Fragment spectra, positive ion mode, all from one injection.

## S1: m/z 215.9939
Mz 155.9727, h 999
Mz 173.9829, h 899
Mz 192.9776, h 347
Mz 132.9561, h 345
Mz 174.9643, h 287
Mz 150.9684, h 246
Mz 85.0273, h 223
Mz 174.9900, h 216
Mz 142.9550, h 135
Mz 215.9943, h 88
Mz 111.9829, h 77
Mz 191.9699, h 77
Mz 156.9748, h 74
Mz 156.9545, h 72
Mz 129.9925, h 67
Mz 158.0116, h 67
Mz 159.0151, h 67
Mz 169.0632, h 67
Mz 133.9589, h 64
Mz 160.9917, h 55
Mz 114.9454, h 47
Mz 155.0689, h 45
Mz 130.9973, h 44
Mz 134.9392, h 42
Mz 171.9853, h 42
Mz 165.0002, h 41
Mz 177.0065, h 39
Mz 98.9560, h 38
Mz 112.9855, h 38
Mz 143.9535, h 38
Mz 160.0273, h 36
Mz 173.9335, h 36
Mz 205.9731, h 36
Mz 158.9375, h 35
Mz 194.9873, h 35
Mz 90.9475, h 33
Likely inorganic or metal-containing ion. Eluted at 0.9 min.

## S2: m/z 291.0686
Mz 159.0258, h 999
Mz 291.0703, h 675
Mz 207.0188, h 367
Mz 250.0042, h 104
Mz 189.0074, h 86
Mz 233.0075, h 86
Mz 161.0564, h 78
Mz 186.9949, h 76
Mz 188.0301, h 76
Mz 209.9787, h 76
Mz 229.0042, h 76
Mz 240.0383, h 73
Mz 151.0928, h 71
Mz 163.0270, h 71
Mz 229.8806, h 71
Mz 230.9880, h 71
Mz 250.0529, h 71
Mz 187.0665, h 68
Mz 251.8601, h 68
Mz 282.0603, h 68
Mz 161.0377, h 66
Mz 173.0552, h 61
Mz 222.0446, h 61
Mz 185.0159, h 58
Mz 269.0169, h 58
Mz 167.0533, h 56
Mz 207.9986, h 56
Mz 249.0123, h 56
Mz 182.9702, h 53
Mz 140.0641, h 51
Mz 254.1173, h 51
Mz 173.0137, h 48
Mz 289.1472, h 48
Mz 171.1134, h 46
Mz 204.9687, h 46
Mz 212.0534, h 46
Likely Inosine, O=c1nc[nH]c2c1ncn2C1OC(CO)C(O)C1O (C10H12N4O5, [M+Na]+). Class: Purine nucleosides. Another ion of the same compound would help confirm this. Eluted at 1.0 min.
Peak formulas, by exact mass: 161.0564: C8H10NaO2+; 167.0533: C4H8N4NaO2+; 185.0159: C4H6N2NaO5+; 212.0534: C9H10NO5+; 291.0703: C10H12N4NaO5+ precursor

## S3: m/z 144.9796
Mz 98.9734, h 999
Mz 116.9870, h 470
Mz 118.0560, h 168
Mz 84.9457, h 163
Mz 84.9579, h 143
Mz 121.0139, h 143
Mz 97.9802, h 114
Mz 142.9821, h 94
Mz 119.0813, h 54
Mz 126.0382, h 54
Likely inorganic or metal-containing ion. Eluted at 1.0 min.

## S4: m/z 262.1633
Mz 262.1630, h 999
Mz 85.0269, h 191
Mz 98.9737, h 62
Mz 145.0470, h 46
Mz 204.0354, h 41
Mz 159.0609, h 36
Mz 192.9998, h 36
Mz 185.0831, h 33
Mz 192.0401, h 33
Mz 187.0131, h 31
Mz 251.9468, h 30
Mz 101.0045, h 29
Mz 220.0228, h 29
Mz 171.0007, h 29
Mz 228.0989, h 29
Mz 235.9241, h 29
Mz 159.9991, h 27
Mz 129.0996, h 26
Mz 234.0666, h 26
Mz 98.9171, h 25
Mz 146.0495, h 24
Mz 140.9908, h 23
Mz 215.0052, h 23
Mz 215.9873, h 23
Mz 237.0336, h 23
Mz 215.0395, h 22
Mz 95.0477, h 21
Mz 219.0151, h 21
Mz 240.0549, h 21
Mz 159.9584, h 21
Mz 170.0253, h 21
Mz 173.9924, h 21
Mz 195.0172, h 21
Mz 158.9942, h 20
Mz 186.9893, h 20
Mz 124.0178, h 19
Ion formula probably C12H24NO5+. A better scan would help confirm this. Eluted at 1.0 min.

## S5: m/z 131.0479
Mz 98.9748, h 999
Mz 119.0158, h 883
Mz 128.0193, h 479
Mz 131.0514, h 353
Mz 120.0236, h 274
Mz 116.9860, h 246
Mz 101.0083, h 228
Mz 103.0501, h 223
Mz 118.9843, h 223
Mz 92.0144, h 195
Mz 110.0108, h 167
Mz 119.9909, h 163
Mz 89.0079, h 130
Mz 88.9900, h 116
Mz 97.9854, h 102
Ion formula probably C9H7O+. A better scan would help confirm this. Much of the strong signal is not assigned to this ion. Eluted at 1.1 min.

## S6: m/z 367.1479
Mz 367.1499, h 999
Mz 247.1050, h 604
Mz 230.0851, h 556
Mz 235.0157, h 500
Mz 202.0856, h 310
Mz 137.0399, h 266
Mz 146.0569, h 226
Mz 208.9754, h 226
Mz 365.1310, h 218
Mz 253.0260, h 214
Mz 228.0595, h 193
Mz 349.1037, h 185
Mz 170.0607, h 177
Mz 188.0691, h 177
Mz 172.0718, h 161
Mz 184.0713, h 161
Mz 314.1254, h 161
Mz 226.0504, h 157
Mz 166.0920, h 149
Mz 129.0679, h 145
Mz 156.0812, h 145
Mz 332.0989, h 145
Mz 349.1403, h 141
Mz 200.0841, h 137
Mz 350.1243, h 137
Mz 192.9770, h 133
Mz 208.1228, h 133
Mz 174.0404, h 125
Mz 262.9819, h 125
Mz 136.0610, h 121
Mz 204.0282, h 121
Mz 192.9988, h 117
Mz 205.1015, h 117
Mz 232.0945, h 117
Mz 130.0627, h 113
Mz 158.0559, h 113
Ion formula probably C17H23N2O7+. A better scan would help confirm this. Eluted at 1.1 min.

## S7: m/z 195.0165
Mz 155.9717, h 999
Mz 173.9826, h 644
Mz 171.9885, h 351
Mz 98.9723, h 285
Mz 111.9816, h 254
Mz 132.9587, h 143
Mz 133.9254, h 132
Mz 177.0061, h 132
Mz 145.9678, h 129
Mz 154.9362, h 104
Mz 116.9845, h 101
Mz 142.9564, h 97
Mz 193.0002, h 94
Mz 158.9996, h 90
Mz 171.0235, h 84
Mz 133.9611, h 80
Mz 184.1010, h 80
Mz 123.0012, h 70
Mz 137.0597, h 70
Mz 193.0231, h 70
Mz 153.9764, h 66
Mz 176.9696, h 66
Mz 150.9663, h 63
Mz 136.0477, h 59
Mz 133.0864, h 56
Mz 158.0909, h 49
Likely inorganic or metal-containing ion. Eluted at 1.1 min.

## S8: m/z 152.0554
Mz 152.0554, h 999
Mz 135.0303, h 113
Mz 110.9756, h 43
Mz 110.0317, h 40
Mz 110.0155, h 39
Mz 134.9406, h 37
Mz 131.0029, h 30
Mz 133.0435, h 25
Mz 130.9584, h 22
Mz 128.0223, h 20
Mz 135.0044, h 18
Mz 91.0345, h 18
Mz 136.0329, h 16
Ion formula probably C5H6N5O+. A better scan would help confirm this. Eluted at 1.2 min.

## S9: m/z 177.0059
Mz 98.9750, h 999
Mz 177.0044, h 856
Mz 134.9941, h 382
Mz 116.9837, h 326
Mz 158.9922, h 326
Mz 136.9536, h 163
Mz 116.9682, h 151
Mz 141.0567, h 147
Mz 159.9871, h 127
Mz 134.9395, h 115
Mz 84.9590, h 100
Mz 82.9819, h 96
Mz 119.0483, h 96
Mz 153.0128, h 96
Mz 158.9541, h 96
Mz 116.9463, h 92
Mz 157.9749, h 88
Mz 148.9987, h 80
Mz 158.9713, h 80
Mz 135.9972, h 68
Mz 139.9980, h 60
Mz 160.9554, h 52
Likely inorganic or metal-containing ion. Eluted at 1.2 min.

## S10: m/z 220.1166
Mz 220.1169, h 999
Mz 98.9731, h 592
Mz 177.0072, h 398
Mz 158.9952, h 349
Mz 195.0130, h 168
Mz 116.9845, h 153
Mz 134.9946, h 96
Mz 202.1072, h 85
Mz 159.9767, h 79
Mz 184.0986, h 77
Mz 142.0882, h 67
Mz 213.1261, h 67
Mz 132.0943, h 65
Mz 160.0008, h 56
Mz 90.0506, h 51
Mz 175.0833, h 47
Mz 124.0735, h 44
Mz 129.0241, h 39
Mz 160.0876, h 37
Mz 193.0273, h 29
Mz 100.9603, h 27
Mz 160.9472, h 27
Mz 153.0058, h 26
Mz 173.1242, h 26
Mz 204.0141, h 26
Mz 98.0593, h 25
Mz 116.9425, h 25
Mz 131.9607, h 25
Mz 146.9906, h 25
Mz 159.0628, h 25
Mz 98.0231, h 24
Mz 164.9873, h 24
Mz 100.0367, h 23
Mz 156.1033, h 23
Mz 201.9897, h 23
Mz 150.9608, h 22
Ion formula probably C9H18NO5+. A better scan would help confirm this. Much of the strong signal is not assigned to this ion. Eluted at 1.2 min.

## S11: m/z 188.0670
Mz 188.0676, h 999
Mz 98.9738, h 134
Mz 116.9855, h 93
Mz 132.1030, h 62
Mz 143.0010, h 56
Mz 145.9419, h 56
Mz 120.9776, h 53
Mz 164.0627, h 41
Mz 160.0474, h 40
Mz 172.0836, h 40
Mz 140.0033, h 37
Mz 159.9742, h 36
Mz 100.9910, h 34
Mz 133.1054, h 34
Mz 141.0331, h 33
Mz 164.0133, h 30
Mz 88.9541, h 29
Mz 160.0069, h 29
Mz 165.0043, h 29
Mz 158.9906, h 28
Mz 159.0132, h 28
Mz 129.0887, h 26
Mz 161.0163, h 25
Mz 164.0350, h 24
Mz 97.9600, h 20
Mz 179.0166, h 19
Ion formula probably C9H11NNaO2+. Another ion of the same compound would help confirm this. Eluted at 1.2 min.

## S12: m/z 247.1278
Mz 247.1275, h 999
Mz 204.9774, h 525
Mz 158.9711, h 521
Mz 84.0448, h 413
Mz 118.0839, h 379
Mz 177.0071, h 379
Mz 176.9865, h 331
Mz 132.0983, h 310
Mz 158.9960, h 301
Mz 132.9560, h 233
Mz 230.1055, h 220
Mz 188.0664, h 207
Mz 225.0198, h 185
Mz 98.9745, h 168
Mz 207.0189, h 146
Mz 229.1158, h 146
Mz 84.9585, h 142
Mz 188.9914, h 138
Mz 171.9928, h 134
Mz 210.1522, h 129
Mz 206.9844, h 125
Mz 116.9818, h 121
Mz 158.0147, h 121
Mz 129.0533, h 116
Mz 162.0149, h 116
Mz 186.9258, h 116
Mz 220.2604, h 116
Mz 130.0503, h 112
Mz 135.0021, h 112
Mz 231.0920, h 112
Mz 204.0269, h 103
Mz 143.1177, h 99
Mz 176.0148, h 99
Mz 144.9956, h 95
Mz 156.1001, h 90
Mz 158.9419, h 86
The ion is C10H19N2O5+. A better scan would help confirm this. Much of the strong signal is not assigned to this ion. Eluted at 1.3 min.

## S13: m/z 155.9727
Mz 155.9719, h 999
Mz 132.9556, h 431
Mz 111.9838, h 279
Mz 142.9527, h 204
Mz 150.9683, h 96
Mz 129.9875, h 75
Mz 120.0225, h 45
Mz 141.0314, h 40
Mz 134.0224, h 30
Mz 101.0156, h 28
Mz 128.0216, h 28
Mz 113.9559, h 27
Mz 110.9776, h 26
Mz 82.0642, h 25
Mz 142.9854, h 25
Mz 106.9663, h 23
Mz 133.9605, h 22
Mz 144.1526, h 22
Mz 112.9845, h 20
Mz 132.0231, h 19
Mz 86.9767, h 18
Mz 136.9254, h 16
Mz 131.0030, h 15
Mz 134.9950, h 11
Likely inorganic or metal-containing ion. Eluted at 1.3 min.

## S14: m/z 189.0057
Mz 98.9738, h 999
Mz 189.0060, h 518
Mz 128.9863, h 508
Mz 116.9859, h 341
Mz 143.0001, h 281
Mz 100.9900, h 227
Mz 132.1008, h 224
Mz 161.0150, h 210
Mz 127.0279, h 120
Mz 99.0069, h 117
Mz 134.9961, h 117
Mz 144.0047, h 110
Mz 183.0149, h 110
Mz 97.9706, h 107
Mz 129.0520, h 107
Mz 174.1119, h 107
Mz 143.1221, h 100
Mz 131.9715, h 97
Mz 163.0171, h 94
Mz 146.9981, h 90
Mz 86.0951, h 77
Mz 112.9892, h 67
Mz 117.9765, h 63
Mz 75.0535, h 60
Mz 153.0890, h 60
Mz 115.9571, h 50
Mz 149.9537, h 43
Ion formula probably C6H6ClN2O3+. Eluted at 1.3 min.

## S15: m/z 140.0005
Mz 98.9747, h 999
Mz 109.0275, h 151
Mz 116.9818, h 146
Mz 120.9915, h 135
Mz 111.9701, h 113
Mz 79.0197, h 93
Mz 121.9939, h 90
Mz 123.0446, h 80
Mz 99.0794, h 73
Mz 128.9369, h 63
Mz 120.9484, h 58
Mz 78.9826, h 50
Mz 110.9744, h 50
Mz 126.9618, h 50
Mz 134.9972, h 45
Likely inorganic or metal-containing ion. Eluted at 1.3 min.

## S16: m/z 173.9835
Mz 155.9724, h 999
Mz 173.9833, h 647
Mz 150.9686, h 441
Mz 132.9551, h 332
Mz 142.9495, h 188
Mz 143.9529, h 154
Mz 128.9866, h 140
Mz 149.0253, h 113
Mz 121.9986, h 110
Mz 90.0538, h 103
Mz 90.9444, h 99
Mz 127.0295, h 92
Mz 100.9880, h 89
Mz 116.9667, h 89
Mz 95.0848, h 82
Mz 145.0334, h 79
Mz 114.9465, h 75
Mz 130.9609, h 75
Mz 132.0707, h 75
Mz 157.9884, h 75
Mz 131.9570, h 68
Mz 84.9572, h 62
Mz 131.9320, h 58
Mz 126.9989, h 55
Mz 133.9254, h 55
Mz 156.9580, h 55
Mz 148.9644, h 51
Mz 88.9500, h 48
Likely inorganic or metal-containing ion. Eluted at 1.3 min.

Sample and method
Source: Mus musculus
MS platform: maXis
Project: CalTech murine model autism study
MassIVE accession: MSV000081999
